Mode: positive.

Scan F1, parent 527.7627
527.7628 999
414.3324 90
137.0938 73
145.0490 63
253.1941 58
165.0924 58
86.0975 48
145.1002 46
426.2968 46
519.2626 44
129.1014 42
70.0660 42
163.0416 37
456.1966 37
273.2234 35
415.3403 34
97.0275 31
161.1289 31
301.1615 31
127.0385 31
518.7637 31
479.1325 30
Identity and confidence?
By mass alone: 86.0975 C5H12N+, 70.0660 C4H8N+. RT = 4.5 min

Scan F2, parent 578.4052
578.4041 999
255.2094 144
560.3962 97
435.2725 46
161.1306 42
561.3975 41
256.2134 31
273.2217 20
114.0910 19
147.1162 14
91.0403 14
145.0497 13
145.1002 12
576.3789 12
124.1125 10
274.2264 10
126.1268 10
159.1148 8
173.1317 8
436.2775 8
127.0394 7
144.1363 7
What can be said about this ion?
[M+H]+ of C33H55NO7; probably CC1CCC2(NC1)OC1CC3C4CCC5CC(OC6OC(CO)C(O)C(O)C6O)CCC5(C)C4CCC3(C)C1C2C or a near isomer. Likely class: Steroids and steroid derivatives. RT = 4.6 min.
Structure candidates for C33H55NO7 [M+H]+, most likely first: 0.71 CC1CCC2(NC1)OC1CC3C4CCC5CC(OC6OC(CO)C(O)C(O)C6O)CCC5(C)C4CCC3(C)C1C2C | 0.29 something else
Peaks: 114.0910: C6H12NO+ | 124.1125: C8H14N+ | 126.1268: C8H16N+ | 127.0394: C6H7O3+ | 145.0497: C6H9O4+ | 145.1002: C11H13+ | 147.1162: C11H15+ | 173.1317: C13H17+ | 255.2094: C19H27+ | 273.2217: C19H29O+ | 435.2725: C25H39O6+ (C8H17NO lost) | 560.3962: C33H54NO6+ (H2O lost) | 578.4041: C33H56NO7+ (precursor)

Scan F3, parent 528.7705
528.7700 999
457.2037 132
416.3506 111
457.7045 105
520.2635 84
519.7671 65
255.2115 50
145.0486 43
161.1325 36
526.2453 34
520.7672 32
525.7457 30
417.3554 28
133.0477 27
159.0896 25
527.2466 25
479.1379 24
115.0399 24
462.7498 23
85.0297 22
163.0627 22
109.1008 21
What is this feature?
By mass alone: 161.1325 C12H17+, 109.1008 C8H13+. RT = 4.6 min

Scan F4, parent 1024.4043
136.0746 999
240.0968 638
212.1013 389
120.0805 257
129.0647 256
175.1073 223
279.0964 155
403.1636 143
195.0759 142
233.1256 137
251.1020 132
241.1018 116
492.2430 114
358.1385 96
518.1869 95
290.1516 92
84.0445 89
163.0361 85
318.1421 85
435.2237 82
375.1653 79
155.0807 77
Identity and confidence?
By mass alone: 120.0805 C8H10N+, 84.0445 C4H6NO+. RT = 4.6 min

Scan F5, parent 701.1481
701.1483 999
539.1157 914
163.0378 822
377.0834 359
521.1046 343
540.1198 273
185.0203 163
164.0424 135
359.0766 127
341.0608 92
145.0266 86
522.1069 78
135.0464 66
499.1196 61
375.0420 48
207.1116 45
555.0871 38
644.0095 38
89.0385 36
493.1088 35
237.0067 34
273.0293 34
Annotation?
Tentatively 3,4,5-tricaffeoylquinic acid, O=C(C=Cc1ccc(O)c(O)c1)OC1CC(O)(C(=O)O)CC(OC(=O)C=Cc2ccc(O)c(O)c2)C1OC(=O)C=Cc1ccc(O)c(O)c1 (C34H30O15, [M+Na]+). RT = 4.6 min.
Structure candidates for C34H30O15 [M+Na]+, most likely first: 0.52 3,4,5-tricaffeoylquinic acid, O=C(C=Cc1ccc(O)c(O)c1)OC1CC(O)(C(=O)O)CC(OC(=O)C=Cc2ccc(O)c(O)c2)C1OC(=O)C=Cc1ccc(O)c(O)c1 | 0.11 1,3,5-Tricaffeoylquinic acid, O=C(C=Cc1ccc(O)c(O)c1)OC1CC(OC(=O)C=Cc2ccc(O)c(O)c2)(C(=O)O)CC(OC(=O)C=Cc2ccc(O)c(O)c2)C1O | 0.05 O=C(C=Cc1ccc(O)c(O)c1)OC1CC(OC(=O)C=Cc2ccc(O)c(O)c2)(C(=O)O)CC(O)C1OC(=O)C=Cc1ccc(O)c(O)c1 | 0.05 O=C(C=Cc1ccc(O)c(O)c1)OC1CCC(O)(C(=O)O)C(OC(=O)C=Cc2ccc(O)c(O)c2)C1OC(=O)C=Cc1ccc(O)c(O)c1 | 0.27 something else
Peaks: 145.0266: C7H6NaO2+ | 163.0378: C9H7O3+ | 185.0203: C9H6NaO3+ | 555.0871: C28H20NaO11+ (C6H10O4 lost) | 701.1483: C34H30NaO15+ (precursor)

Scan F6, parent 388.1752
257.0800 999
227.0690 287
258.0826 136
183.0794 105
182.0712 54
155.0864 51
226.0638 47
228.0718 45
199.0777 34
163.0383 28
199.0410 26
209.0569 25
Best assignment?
C21H26NO6+; most likely C21H22O6 as [M+NH4]+. No structure assigned. RT = 4.6 min.
Peaks: 155.0864: C12H11+ | 183.0794: C13H11O+ | 227.0690: C14H11O3+ (C7H15NO3 lost) | 257.0800: C15H13O4+ (C6H13NO2 lost)

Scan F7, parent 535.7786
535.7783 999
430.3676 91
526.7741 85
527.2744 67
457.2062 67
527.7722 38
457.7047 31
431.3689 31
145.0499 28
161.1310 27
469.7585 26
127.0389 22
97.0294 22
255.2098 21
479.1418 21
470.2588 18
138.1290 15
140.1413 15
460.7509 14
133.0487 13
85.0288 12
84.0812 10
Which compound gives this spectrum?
By mass alone: 97.0294 C5H5O2+, 85.0288 C4H5O2+, 84.0812 C5H10N+. RT = 4.7 min

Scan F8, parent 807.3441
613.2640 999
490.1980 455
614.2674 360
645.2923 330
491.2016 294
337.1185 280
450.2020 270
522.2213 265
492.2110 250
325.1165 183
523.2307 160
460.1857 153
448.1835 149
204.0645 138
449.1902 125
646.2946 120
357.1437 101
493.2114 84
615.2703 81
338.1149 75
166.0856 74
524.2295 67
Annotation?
Tentatively C=CC1=C(C)C(Cc2[nH]c(C3c4[nH]c(Cc5[nH]c(C=O)c(C)c5CCOC5OC(CO)C(O)C(O)C5O)c(C)c4C(=O)C3C(=O)OC)c(CCC(=O)O)c2C)NC1=O or a related isomer (C41H50N4O13, [M+H]+). RT = 4.8 min.
Structure candidates for C41H50N4O13 [M+H]+, most likely first: 0.50 C=CC1=C(C)C(Cc2[nH]c(C3c4[nH]c(Cc5[nH]c(C=O)c(C)c5CCOC5OC(CO)C(O)C(O)C5O)c(C)c4C(=O)C3C(=O)OC)c(CCC(=O)O)c2C)NC1=O | 0.50 something else
Peaks: 166.0856: C9H12NO2+ | 204.0645: C11H10NO3+ | 325.1165: C18H17N2O4+ | 357.1437: C19H21N2O5+ | 460.1857: C26H26N3O5+ | 492.2110: C27H30N3O6+ | 645.2923: C35H41N4O8+ (C6H10O5 lost)

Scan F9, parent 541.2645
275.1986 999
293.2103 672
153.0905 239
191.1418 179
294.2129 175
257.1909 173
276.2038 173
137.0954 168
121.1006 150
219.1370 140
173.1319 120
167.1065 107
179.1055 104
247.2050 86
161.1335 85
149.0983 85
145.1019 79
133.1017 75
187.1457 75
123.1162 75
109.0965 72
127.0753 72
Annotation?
C27H41O11+; most likely C27H40O11 as [M+H]+. No structure assigned. RT = 4.9 min.
Peaks: 121.1006: C9H13+ | 123.1162: C9H15+ | 127.0753: C7H11O2+ | 133.1017: C10H13+ | 137.0954: C9H13O+ | 145.1019: C11H13+ | 153.0905: C9H13O2+ | 161.1335: C12H17+ | 167.1065: C10H15O2+ | 173.1319: C13H17+ | 179.1055: C11H15O2+ | 191.1418: C13H19O+ | 219.1370: C14H19O2+ | 247.2050: C17H27O+ | 257.1909: C18H25O+ | 275.1986: C18H27O2+ | 293.2103: C18H29O3+

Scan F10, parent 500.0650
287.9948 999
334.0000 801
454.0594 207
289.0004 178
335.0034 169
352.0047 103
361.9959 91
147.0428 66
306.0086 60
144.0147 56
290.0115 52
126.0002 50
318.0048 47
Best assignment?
Tentative composition C23H18NO10S+. RT = 4.9 min.
Peaks: 126.0002: C5H4NOS+ | 144.0147: CH6NO7+ | 147.0428: C9H7O2+ | 306.0086: C13H8NO6S+ (C10H10O4 lost) | 361.9959: C15H8NO8S+ (C8H10O2 lost) | 454.0594: C22H16NO8S+ (CH2O2 lost)

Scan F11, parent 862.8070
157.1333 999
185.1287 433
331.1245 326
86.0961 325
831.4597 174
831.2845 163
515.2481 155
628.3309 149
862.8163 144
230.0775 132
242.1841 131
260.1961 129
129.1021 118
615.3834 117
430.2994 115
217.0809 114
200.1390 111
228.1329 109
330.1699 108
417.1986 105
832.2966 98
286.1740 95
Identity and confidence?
By mass alone: 86.0961 C5H12N+. RT = 5.0 min

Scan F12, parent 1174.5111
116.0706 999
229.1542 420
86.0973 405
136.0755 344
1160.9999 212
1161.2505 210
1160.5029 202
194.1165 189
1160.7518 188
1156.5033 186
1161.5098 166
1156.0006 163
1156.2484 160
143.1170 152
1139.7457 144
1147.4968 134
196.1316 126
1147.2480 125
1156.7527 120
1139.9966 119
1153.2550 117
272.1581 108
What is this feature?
Neutral losses: H2O to 1156.5033, HCN to 1147.4968. By mass alone: 116.0706 C5H10NO2+, 86.0973 C5H12N+. RT = 5.0 min

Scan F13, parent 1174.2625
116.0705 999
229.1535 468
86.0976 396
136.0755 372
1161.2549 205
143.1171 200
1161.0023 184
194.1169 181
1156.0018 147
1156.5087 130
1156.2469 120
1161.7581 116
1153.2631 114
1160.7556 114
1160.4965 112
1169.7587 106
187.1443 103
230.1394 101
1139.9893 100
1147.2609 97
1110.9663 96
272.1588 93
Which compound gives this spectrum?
Neutral losses: H2O to 1156.2469. By mass alone: 116.0705 C5H10NO2+, 86.0976 C5H12N+. RT = 5.1 min

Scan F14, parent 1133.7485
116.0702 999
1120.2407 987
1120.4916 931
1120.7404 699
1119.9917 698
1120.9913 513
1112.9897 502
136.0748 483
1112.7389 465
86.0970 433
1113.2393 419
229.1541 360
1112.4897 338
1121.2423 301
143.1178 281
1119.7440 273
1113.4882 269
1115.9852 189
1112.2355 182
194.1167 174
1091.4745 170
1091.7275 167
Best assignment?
By mass alone: 116.0702 C5H10NO2+, 86.0970 C5H12N+. RT = 5.1 min

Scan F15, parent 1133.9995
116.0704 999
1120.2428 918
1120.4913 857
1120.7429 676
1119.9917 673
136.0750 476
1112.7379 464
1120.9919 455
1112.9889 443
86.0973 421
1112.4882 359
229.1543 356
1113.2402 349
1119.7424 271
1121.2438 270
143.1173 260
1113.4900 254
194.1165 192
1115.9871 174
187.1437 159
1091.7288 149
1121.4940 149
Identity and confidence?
Neutral losses: H2O to 1115.9871. By mass alone: 116.0704 C5H10NO2+, 86.0973 C5H12N+. RT = 5.1 min

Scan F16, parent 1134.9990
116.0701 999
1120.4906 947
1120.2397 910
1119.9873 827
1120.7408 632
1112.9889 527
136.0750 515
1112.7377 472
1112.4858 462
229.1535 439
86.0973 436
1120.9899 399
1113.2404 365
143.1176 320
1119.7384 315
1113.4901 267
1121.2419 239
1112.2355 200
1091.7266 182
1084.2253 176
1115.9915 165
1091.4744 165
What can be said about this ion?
By mass alone: 116.0701 C5H10NO2+, 86.0973 C5H12N+. RT = 5.1 min

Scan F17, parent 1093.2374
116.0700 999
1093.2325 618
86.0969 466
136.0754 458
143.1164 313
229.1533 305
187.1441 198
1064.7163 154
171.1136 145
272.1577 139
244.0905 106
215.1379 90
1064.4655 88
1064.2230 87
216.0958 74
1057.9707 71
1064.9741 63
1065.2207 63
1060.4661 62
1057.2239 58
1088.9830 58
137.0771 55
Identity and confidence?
By mass alone: 116.0700 C5H10NO2+, 86.0969 C5H12N+. RT = 5.2 min

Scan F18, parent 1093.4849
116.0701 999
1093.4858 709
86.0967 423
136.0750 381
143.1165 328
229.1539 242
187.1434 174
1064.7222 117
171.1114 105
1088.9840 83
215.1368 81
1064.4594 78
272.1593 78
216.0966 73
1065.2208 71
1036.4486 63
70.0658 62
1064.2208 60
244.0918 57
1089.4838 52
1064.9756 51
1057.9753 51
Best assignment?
By mass alone: 116.0701 C5H10NO2+, 86.0967 C5H12N+, 70.0658 C4H8N+. RT = 5.2 min

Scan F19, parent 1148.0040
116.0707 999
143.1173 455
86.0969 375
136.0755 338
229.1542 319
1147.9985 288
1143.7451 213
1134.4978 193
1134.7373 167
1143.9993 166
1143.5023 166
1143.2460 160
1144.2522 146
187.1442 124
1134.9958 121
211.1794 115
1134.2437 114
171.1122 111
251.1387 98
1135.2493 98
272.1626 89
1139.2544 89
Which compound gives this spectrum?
By mass alone: 116.0707 C5H10NO2+, 86.0969 C5H12N+. RT = 5.2 min

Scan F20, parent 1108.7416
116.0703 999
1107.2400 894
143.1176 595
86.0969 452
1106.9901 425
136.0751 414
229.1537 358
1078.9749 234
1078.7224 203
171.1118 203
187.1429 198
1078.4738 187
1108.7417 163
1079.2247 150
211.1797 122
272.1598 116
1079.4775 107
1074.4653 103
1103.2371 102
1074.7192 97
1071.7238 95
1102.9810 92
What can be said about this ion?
By mass alone: 116.0703 C5H10NO2+, 86.0969 C5H12N+. RT = 5.3 min

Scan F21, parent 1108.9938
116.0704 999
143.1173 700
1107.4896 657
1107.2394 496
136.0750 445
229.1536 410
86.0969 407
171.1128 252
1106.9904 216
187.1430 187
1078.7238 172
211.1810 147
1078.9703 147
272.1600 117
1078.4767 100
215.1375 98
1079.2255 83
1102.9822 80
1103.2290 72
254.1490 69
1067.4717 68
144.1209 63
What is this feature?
By mass alone: 116.0704 C5H10NO2+, 86.0969 C5H12N+. RT = 5.3 min

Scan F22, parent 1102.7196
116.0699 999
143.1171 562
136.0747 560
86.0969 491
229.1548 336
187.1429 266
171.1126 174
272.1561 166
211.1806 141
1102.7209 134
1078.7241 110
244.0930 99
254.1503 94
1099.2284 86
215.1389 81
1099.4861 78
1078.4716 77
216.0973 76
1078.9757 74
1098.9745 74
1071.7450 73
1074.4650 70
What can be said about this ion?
By mass alone: 116.0699 C5H10NO2+, 86.0969 C5H12N+. RT = 5.3 min

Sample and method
Source given for the study: food metagenome
Acquired on: maXis
Preparation in this study: Standard ethanol extraction of food; C18 reversed-phase UHPLC, Bruker maXis Impact QTOF, positive polarity LC-MS/MS.
Sample metadata: material: Tomatoes_raw; extract: ethanol; method: C18 UHPLC, positive mode, maXis Impact
Data set: GFOP - Food - plate26 fruit/veg mixed
